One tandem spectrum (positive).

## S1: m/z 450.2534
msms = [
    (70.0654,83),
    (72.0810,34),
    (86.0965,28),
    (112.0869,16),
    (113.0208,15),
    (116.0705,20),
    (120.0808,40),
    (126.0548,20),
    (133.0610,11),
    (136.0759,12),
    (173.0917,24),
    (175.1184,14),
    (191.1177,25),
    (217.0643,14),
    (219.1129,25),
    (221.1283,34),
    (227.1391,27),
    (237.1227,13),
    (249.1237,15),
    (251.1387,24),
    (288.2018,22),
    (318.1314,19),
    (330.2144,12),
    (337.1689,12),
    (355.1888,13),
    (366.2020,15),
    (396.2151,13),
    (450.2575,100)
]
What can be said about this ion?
Mass differences fit C6H10O5 to 288.2018. Low-mass fragments fit 173.0917 C7H13N2O3+, 136.0759 C8H10NO+, 126.0548 C6H8NO2+, 120.0808 C8H10N+, 116.0705 C5H10NO2+, 112.0869 C5H10N3+, 86.0965 C5H12N+, 72.0810 C4H10N+, 70.0654 C4H8N+. Often a marker: 120.0808 (phenylalanine immonium), 86.0965 (leucine or isoleucine immonium), 70.0654 (proline immonium); isomers are possible. Formula: undetermined. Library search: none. Observed at 1.7 min.

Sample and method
Organism or sample type: Homo sapiens
Acquired on: Q Exactive
Study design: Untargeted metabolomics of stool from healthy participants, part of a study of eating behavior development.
Method: C18 RP-UHPLC, Q Exactive, positive mode
Material: stool
Clinical group: healthy
Extract: ethanol-water (9:1)
Title: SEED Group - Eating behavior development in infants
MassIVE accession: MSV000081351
